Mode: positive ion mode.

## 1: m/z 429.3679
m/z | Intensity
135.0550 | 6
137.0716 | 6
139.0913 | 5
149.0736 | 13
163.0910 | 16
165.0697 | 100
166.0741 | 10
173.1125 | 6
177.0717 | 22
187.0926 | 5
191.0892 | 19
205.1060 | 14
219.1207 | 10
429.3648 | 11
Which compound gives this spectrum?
Tentative formulas, best first: C24H49N2O4+ 0.21. Eluted at 6.9 min.

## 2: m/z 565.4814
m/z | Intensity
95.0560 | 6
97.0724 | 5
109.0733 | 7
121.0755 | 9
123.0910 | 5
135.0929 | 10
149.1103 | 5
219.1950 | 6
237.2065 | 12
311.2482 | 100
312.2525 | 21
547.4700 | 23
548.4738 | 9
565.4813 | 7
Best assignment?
Precursor loses H2O to 547.4700. Low-mass fragments fit 121.0755 C7H9N2+. Eluted at 6.9 min.

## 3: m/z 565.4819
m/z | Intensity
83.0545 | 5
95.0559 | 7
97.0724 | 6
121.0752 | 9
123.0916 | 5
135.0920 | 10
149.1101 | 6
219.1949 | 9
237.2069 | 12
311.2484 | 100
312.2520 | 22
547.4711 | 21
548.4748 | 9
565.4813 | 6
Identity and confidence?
Precursor loses H2O to 547.4711. Low-mass fragments fit 135.0920 C8H11N2+. Eluted at 6.9 min.

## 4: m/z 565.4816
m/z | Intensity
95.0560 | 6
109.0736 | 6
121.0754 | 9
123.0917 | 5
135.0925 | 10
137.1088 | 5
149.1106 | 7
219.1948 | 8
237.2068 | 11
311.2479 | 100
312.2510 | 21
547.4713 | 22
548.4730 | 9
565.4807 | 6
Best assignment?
Precursor loses H2O to 547.4713. Low-mass fragments fit 121.0754 C7H9N2+. Eluted at 7.0 min.

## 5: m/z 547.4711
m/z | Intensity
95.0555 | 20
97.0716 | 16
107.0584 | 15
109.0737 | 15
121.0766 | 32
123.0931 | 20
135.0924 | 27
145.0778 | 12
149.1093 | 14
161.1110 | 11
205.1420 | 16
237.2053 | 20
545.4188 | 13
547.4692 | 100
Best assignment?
Low-mass fragments fit 121.0766 C7H9N2+. Eluted at 7.0 min.

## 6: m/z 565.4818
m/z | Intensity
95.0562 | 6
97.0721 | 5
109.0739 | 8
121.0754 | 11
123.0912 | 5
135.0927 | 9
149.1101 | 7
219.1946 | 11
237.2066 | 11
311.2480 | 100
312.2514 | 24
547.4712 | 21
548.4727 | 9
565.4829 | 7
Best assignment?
Precursor loses H2O to 547.4712. Low-mass fragments fit 123.0912 C7H11N2+. Eluted at 7.0 min.

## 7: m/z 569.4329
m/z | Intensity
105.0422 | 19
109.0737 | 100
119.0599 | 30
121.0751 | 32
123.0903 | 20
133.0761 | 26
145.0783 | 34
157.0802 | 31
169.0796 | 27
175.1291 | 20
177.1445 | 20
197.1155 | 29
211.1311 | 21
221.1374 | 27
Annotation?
Low-mass fragments fit 133.0761 C8H9N2+, 119.0599 C7H7N2+. Eluted at 7.0 min.

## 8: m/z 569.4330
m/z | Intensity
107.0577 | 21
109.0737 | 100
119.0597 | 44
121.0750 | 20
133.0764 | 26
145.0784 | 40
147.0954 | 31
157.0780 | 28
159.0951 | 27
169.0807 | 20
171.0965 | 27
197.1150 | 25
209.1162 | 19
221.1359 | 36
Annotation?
Low-mass fragments fit 133.0764 C8H9N2+. Eluted at 7.1 min.

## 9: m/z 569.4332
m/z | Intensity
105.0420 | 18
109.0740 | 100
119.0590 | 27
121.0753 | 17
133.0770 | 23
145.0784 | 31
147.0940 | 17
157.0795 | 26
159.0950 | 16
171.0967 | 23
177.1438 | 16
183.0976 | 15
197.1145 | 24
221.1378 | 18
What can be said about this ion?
Not annotated. Eluted at 7.1 min.

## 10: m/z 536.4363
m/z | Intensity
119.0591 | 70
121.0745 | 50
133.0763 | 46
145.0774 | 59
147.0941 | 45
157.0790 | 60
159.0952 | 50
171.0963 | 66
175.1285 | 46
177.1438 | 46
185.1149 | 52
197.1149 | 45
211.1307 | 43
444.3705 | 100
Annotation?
Low-mass fragments fit 133.0763 C8H9N2+. Eluted at 7.2 min.

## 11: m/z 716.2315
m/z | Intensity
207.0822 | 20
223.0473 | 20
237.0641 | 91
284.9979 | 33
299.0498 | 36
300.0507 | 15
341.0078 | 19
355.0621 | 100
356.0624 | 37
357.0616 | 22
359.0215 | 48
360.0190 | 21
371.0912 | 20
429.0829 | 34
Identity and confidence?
Tentative formulas, best first: C34H42N3O10S2+ 0.09. Eluted at 7.2 min.

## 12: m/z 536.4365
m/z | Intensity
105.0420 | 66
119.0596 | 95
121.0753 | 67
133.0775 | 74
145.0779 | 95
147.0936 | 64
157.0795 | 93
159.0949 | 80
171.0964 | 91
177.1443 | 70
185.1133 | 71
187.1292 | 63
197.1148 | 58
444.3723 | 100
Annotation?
Unknown. Eluted at 7.2 min.

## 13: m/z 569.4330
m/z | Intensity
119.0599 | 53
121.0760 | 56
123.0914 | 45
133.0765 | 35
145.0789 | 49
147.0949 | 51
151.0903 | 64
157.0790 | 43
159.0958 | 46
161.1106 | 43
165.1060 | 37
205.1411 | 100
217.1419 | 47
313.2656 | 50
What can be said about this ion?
Low-mass fragments fit 133.0765 C8H9N2+, 123.0914 C7H11N2+, 121.0760 C7H9N2+, 119.0599 C7H7N2+. Eluted at 7.3 min.

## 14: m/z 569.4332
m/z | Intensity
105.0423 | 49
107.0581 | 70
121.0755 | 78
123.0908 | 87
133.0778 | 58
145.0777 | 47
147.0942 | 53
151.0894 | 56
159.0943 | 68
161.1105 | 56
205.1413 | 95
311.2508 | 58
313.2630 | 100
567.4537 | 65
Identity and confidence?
Low-mass fragments fit 121.0755 C7H9N2+. Eluted at 7.4 min.

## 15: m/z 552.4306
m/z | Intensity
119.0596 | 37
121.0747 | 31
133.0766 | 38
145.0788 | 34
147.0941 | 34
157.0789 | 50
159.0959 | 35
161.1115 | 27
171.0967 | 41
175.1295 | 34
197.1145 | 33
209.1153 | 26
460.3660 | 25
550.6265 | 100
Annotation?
Low-mass fragments fit 133.0766 C8H9N2+. Eluted at 7.5 min.

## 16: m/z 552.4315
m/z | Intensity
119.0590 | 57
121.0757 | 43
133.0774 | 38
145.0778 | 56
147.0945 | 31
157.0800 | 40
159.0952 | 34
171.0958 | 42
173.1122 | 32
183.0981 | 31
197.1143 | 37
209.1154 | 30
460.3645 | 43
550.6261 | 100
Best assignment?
Low-mass fragments fit 121.0757 C7H9N2+. Eluted at 7.5 min.

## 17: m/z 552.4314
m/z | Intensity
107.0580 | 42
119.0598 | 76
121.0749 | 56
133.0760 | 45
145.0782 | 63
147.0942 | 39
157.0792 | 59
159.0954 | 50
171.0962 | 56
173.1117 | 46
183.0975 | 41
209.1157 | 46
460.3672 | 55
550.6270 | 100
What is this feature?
Low-mass fragments fit 133.0760 C8H9N2+, 119.0598 C7H7N2+. Eluted at 7.6 min.

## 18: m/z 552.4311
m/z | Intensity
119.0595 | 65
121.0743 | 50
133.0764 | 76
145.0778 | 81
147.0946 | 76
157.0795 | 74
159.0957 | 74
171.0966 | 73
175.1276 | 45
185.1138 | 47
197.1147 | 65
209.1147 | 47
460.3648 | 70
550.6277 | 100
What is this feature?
Low-mass fragments fit 133.0764 C8H9N2+. Eluted at 7.6 min.

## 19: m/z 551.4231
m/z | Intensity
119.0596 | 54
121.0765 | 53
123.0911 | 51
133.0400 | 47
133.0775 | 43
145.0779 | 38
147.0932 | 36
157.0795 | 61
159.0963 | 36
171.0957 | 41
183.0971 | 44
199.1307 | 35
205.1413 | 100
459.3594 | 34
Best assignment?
Low-mass fragments fit 123.0911 C7H11N2+, 121.0765 C7H9N2+. Eluted at 7.7 min.

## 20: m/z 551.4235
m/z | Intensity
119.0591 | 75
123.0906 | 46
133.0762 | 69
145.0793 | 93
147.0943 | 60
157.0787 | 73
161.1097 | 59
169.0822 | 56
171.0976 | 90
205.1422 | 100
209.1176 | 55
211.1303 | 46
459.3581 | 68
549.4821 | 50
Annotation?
Low-mass fragments fit 133.0762 C8H9N2+. Eluted at 7.8 min.

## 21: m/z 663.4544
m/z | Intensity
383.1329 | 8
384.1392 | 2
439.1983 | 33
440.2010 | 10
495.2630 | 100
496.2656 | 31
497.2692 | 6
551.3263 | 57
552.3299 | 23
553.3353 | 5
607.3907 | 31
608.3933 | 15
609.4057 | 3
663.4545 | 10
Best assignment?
The ion is C42H64O4P+. A better scan would help confirm this. Eluted at 8.0 min.

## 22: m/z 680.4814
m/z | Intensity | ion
439.1988 | 20 | 
440.2013 | 6 | 
495.2645 | 88 | C30H40O4P+
496.2668 | 35 | 
497.2698 | 6 | 
551.3281 | 100 | C34H48O4P+
552.3300 | 39 | 
553.3329 | 6 | 
607.3912 | 63 | C38H56O4P+ (loss of C4H11N)
608.3933 | 36 | 
609.3965 | 7 | 
663.4551 | 41 | C42H64O4P+ (loss of NH3)
664.4554 | 21 | 
665.4630 | 6 | 
What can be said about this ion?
[M+NH4]+ of C42H63O4P, probably Tris(2,4-di-tert-butylphenyl)phosphate, CC(C)(C)c1ccc(OP(=O)(Oc2ccc(C(C)(C)C)cc2C(C)(C)C)Oc2ccc(C(C)(C)C)cc2C(C)(C)C)c(C(C)(C)C)c1. Likely class: Organic phosphoric acids and derivatives. Estimated probability 0.80. Eluted at 8.1 min.
Ranked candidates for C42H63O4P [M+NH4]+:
Tris(2,4-di-tert-butylphenyl)phosphate, CC(C)(C)c1ccc(OP(=O)(Oc2ccc(C(C)(C)C)cc2C(C)(C)C)Oc2ccc(C(C)(C)C)cc2C(C)(C)C)c(C(C)(C)C)c1: 0.80
not listed: 0.20

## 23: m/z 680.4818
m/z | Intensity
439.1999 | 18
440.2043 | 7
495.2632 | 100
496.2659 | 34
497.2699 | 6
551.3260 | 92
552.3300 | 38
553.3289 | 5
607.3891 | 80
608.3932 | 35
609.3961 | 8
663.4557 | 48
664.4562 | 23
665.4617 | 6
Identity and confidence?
Best ion formula, uncertain: C42H67NO4P+. Eluted at 8.1 min.

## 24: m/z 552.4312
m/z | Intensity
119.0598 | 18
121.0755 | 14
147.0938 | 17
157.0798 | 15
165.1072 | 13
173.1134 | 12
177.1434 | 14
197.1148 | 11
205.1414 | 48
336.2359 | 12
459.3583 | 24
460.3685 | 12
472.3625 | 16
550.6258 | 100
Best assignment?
Low-mass fragments fit 121.0755 C7H9N2+, 119.0598 C7H7N2+. Eluted at 8.3 min.

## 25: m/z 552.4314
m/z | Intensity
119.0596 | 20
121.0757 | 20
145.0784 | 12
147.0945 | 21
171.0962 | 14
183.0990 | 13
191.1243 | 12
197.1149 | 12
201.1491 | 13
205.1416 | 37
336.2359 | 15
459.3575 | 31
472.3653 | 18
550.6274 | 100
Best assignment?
Low-mass fragments fit 121.0757 C7H9N2+. Eluted at 8.3 min.

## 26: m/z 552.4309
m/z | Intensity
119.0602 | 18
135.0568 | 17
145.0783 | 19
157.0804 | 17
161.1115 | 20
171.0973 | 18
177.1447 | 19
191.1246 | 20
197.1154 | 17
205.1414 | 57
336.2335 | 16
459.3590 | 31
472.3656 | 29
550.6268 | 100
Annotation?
Low-mass fragments fit 119.0602 C7H7N2+. Eluted at 8.3 min.

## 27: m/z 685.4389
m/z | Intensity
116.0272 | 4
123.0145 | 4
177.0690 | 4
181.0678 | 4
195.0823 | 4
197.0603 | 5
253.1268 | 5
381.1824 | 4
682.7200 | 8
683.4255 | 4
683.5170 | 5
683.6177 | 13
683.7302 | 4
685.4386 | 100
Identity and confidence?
Best ion formula, uncertain: C42H63NaO4P+. Another ion of the same compound would help confirm this. Eluted at 8.6 min.

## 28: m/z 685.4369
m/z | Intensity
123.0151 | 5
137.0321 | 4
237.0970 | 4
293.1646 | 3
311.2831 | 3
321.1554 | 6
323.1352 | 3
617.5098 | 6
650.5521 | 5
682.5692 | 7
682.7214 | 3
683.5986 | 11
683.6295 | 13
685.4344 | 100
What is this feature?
The ion is C42H63NaO4P+. Another ion of the same compound would help confirm this. Eluted at 8.7 min.

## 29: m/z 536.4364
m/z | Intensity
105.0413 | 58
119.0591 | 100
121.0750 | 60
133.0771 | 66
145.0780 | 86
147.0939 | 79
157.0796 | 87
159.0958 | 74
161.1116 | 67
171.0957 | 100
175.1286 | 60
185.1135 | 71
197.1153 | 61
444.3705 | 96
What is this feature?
Unknown. Eluted at 9.3 min.

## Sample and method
Organism or sample type: Moorena bouillonii
MS platform: impact HD
Study design: Crude extracts of field-collected -cultured Moorena bouillonii and related Lyngbya cyanobacteria from many tropical sites were profiled by LC-MS/MS for molecular networking. Samples include QC and analysis blanks; sites include shrimp-associated and non-associated collections.
Setting: Solomon Islands
Extract: dichloromethane-methanol (2:1)
Material: cyanobacterial biomass
Shrimp association: nonshrimp
Project: Moorena bouillonii extracts
